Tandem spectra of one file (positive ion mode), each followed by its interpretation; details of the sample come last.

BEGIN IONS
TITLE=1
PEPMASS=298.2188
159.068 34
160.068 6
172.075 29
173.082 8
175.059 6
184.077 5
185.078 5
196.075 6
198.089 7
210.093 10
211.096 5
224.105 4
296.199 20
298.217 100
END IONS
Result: Likely formula C20H27NO ([M+H]+, ion C20H28NO+). This scan alone may not settle the call. Confidence 0.83. tR 5.0 min.
Fragment ions: 172.075 = C11H10NO+ | 184.077 = C12H10NO+ | 198.089 = C13H12NO+ | 298.217 = precursor
Chance of each structure for C20H27NO [M+H]+: 2-[(Z)-undec-4-enyl]-1H-quinolin-4-one, CCCCCCC=CCCCc1cc(=O)c2ccccc2[nH]1 (0.26) | none of these (0.74)

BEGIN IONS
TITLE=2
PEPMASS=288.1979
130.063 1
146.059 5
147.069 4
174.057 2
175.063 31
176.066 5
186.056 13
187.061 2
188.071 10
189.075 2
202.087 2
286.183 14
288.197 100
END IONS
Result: Reads as calcium adduct ion (CaC17H30N+). Confidence 0.56. tR 5.0 min.

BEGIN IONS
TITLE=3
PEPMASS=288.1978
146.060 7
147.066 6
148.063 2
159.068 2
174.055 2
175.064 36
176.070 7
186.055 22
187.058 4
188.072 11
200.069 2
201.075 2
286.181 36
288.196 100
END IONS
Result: Reads as calcium adduct ion (CaC17H30N+). Confidence 0.56. tR 5.0 min.

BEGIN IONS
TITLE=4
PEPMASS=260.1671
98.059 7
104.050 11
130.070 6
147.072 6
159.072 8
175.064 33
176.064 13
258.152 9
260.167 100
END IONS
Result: Ion formula probably C16H22NO2+. Confidence 0.80. tR 5.0 min.
Fragment ions: 98.059 = C5H8NO+ | 104.050 = C7H6N+ | 260.167 = precursor
Chance of each structure for C16H21NO2 [M+H]+: 2-heptyl-3-hydroxy-4(1H)-Quinolone, CCCCCCCc1nc2ccccc2c(O)c1O (0.22) | none of these (0.78)

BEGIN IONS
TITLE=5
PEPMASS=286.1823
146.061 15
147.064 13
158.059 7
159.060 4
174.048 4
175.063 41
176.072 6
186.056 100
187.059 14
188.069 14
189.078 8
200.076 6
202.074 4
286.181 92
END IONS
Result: Reads as calcium adduct ion (CaC15H29NNa+). Confidence 0.79. tR 5.1 min.

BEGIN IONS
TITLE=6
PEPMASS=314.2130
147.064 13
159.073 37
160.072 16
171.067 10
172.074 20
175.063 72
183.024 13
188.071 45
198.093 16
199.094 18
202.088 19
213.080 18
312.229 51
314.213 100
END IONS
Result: Likely formula C20H27NO2 ([M+H]+, ion C20H28NO2+). Likely class: Quinolines and derivatives. Confidence 0.78. tR 5.1 min.
Fragment ions: 172.074 = C11H10NO+ | 188.071 = C11H10NO2+ | 198.093 = C13H12NO+ | 202.088 = C12H12NO2+ | 314.213 = precursor
Chance of each structure for C20H27NO2 [M+H]+: 1-hydroxy-2-[(Z)-undec-4-enyl]quinolin-4-one, CCCCCCC=CCCCc1cc(=O)c2ccccc2n1O (0.39) | 1-methoxy-3-methyl-2-[(E)-non-2-enyl]quinolin-4-one, CCCCCCC=CCc1c(C)c(=O)c2ccccc2n1OC (0.07) | 2-((Z)-undec-4'-enyl)-4-hydroxyquinoline N-oxide, CCCCCCC=CCCCc1cc(O)c2ccccc2[n+]1[O-] (0.04) | none of these (0.50)

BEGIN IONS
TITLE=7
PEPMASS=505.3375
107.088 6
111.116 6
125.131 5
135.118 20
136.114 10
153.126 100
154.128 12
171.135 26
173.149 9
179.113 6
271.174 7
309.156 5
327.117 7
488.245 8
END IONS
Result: [M+H]+ of C26H48O9; a weak lead is Rha-C10-C10, CCCCCCCC(CC(=O)O)OC(=O)CC(CCCCCCC)OC1OC(C)C(O)C(O)C1O or something close to it. This scan alone may not settle the call. Confidence 0.62. tR 5.1 min.
Fragment ions: 111.116 = C8H15+ | 125.131 = C9H17+ | 135.118 = C10H15+ | 153.126 = C10H17O+ | 309.156 = C13H25O8+
Chance of each structure for C26H48O9 [M+H]+: Rha-C10-C10, CCCCCCCC(CC(=O)O)OC(=O)CC(CCCCCCC)OC1OC(C)C(O)C(O)C1O (0.62) | none of these (0.38)

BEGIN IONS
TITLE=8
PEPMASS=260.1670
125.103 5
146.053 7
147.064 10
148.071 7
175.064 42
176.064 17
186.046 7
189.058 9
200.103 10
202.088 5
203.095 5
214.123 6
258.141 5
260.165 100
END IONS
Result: Likely formula C16H21NO2 ([M+H]+, ion C16H22NO2+). tR 5.2 min.

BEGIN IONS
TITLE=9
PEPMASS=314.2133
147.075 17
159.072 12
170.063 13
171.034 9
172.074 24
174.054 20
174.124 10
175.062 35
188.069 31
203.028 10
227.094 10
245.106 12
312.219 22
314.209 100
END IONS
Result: Ion formula probably C20H28NO2+. tR 5.2 min.

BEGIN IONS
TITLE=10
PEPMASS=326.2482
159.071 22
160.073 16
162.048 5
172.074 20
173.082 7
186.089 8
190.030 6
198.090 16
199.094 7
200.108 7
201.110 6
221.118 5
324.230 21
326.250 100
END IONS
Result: Likely formula C22H31NO ([M+H]+, ion C22H32NO+). tR 5.2 min.

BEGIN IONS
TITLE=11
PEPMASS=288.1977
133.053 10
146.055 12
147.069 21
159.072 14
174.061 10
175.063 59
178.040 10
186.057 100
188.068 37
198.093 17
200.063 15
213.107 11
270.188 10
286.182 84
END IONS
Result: Ion formula probably C18H26NO2+. This scan alone may not settle the call. tR 5.3 min.

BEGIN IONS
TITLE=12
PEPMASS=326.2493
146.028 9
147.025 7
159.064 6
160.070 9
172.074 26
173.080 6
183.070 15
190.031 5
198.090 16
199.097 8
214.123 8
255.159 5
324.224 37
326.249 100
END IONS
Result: Ion formula probably C22H32NO+. This scan alone may not settle the call. tR 5.3 min.

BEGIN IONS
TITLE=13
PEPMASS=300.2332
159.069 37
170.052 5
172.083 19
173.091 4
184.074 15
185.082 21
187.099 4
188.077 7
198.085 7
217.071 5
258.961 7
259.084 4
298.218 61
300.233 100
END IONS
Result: Ion formula C20H30NO+; adduct and structure open. This scan alone may not settle the call. tR 5.3 min.

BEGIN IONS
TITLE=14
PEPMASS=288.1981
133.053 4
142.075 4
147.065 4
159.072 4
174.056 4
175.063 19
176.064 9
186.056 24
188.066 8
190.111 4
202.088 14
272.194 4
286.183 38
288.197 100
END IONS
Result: Reads as calcium adduct ion (CaC17H30N+). Confidence 0.56. tR 5.3 min.

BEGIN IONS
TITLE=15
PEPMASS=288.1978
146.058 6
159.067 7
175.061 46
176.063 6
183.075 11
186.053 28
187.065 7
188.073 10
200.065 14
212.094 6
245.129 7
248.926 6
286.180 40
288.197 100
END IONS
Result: Ion formula probably C18H26NO2+. This scan alone may not settle the call. tR 5.3 min.

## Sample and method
Sample origin: Pseudomonas aeruginosa
Instrument: microTOF LC
Genotype: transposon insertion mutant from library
Extract: ethyl acetate/methanol
Strain: PA14
Project: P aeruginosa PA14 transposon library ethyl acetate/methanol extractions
Keywords: proteomics
Accession: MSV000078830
